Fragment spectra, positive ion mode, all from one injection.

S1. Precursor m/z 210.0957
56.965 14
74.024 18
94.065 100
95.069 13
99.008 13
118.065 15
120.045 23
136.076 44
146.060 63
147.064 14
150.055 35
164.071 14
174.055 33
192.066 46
C10H12N2O3, seen as [M+H]+; assigned to Kynurenine, Nc1ccccc1C(=O)CC(N)C(=O)O. Likely class: Organooxygen compounds. What was isolated is the M+1 isotope of that ion. Eluted at 39 s.

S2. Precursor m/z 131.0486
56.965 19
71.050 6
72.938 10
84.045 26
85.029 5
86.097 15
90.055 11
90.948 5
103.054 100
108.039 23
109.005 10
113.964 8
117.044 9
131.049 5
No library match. Formula: undetermined. Neutral losses: CO to 103.054. Small ions: 117.044 C7H5N2+, 103.054 C8H7+. Eluted at 34 s.

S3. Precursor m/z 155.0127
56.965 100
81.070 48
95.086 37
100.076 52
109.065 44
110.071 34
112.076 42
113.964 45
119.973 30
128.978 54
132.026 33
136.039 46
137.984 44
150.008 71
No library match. Formula: undetermined. Eluted at 60 s.

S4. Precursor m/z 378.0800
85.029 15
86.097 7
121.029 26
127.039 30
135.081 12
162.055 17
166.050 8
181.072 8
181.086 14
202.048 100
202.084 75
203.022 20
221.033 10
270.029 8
Tentative composition C15H17NNaO9+. Eluted at 53 s.
Fragment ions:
  202.084: C10H13NNaO2+ (loss of C5H4O7)
  202.048: C9H9NNaO3+ (loss of C6H8O6)
  181.086: C10H13O3+ (loss of C5H4NNaO6)
  181.072: C6H13O6+ (loss of C9H4NNaO3)
  166.050: C8H8NO3+
  162.055: C9H8NO2+
  135.081: C9H11O+
  127.039: C6H7O3+
  121.029: C7H5O2+
  86.097: C5H12N+
  85.029: C4H5O2+

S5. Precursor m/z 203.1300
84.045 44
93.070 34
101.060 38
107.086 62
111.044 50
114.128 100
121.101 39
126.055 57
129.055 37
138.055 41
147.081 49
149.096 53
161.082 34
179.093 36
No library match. Formula: undetermined. Neutral losses: C3H6 to 161.082. Small ions: 149.096 C10H13O+, 129.055 C6H9O3+, 114.128 C7H16N+. Eluted at 18 s.

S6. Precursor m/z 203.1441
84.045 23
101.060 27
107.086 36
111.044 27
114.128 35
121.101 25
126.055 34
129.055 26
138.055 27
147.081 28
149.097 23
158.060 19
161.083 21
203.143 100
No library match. Formula: undetermined. Neutral losses: C4H8 to 147.081. Small ions: 149.097 C10H13O+, 121.101 C9H13+, 107.086 C8H11+. Eluted at 11 s.

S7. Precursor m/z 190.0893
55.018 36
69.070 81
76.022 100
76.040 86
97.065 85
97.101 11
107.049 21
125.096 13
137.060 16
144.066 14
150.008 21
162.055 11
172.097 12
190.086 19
Tentative composition C8H16NO2S+. Eluted at 46 s.
Fragment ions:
  125.096: C8H13O+ (loss of H3NOS)
  107.049: C7H7O+ (loss of CH9NOS)
  97.101: C7H13+ (loss of CH3NO2S)
  97.065: C6H9O+ (loss of C2H7NOS)
  76.040: C2H6NO2+ (loss of C6H10S)
  76.022: C2H6NS+ (loss of C6H10O2)
  69.070: C5H9+ (loss of C3H7NO2S)
  55.018: C3H3O+ (loss of C5H13NOS)

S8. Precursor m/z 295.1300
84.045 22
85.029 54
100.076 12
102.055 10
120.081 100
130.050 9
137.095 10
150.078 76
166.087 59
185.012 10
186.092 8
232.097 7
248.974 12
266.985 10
[M+H]+ of C14H18N2O5, probably Glutamylphenylalanine, NC(CCC(=O)NC(Cc1ccccc1)C(=O)O)C(=O)O. Likely class: Carboxylic acids and derivatives. Eluted at 60 s.
Fragment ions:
  232.097: C13H14NO3+ (loss of CH5NO2)
  186.092: C12H12NO+ (loss of C2H7NO4)
  166.087: C9H12NO2+ (loss of C5H7NO3)
  130.050: C5H8NO3+ (loss of C9H11NO2)
  120.081: C8H10N+ phenylalanine immonium
  102.055: C4H8NO2+ (loss of C10H11NO3)
  100.076: C5H10NO+ (loss of C9H9NO4)
  85.029: C4H5O2+
  84.045: C4H6NO+
Candidates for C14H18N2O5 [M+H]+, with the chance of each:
  Glutamylphenylalanine, NC(CCC(=O)NC(Cc1ccccc1)C(=O)O)C(=O)O (71%)
  something else (29%)

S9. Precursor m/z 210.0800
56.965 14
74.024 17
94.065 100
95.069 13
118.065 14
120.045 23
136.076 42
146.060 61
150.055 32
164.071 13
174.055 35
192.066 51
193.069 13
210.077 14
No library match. Formula: undetermined. Small ions: 118.065 C8H8N+, 94.065 C6H8N+, 74.024 C2H4NO2+. Eluted at 40 s.

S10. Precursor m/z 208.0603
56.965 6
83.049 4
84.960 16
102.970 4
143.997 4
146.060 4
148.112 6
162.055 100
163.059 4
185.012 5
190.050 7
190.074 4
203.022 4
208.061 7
Ion C10H10NO4+, likely [M+H]+ of C10H9NO4; structure open. Eluted at 56 s.
Fragment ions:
  208.061: precursor
  190.050: C10H8NO3+ (loss of H2O)
  162.055: C9H8NO2+ (loss of CH2O2)

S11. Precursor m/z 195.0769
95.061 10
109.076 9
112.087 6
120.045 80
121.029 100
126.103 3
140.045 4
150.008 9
[M+H]+ of C9H10N2O3; best candidate, uncertain: 4-Aminohippuric acid, Nc1ccc(C(=O)NCC(=O)O)cc1. Eluted at 40 s.
Fragment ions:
  121.029: C7H5O2+ (loss of C2H6N2O)
  120.045: C7H6NO+ (loss of C2H5NO2)
  109.076: C6H9N2+ (loss of C3H2O3)
  95.061: C5H7N2+ (loss of C4H4O3)
Candidates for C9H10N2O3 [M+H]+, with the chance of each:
  4-Aminohippuric acid, Nc1ccc(C(=O)NCC(=O)O)cc1 (57%)
  something else (43%)

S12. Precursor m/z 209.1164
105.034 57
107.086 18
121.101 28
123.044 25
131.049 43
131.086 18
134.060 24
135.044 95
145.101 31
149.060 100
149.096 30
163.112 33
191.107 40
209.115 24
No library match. Formula: undetermined. Neutral losses: H2O to 191.107, CH2O2 to 163.112, C2H4O2 to 149.096, CH2O2 + H2O to 145.101. Small ions: 163.112 C11H15O+, 149.096 C10H13O+, 145.101 C11H13+, 131.086 C10H11+, 123.044 C7H7O2+, 121.101 C9H13+, 107.086 C8H11+. Eluted at 4 s.

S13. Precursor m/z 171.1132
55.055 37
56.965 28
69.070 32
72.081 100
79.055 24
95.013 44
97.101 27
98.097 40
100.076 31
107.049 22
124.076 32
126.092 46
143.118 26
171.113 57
Ion C8H15N2O2+, likely [M+H]+ of C8H14N2O2; structure open. Eluted at 57 s.
Fragment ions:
  171.113: precursor
  143.118: C7H15N2O+ (loss of CO)
  126.092: C7H12NO+ (loss of CH3NO)
  124.076: C7H10NO+ (loss of CH5NO)
  107.049: C7H7O+ (loss of CH8N2O)
  100.076: C5H10NO+ (loss of C3H5NO)
  98.097: C6H12N+ (loss of C2H3NO2)
  97.101: C7H13+ (loss of CH2N2O2)
  79.055: C6H7+ (loss of C2H8N2O2)
  72.081: C4H10N+ (loss of C4H5NO2)
  69.070: C5H9+ (loss of C3H6N2O2)
  55.055: C4H7+ (loss of C4H8N2O2)
Candidates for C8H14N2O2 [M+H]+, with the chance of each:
  2-methyl-5-propan-2-yl-2,5-dihydropyrazine-3,6-diol, CC1N=C(O)C(C(C)C)N=C1O (38%)
  something else (62%)

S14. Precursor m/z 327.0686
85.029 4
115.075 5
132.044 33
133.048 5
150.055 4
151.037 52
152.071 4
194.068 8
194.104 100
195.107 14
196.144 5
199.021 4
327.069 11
Ion C12H16NaO9+, likely [M+Na]+ of C12H16O9; structure open. Some main peaks are unassigned, so the spectrum may be mixed. Eluted at 49 s.

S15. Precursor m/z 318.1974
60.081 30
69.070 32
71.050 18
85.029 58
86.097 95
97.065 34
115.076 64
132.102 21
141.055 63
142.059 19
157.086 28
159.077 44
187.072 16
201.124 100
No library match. Formula: undetermined. Small ions: 115.076 C6H11O2+, 97.065 C6H9O+, 86.097 C5H12N+, 85.029 C4H5O2+, 71.050 C4H7O+, 69.070 C5H9+, 60.081 C3H10N+. Commonly read as 86.097 (leucine or isoleucine immonium), 85.029 (the acylcarnitine marker), though other structures fit. Eluted at 40 s.

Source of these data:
Organism: Homo sapiens
Instrument: Q Exactive
Sample: material: urine; method: C18 positive ESI, Q Exactive; clinical group: healthy; extract: methanol
Data set: Amerindians UrbanizationGradient
Tags: feces, urine, skin, urban
Accession: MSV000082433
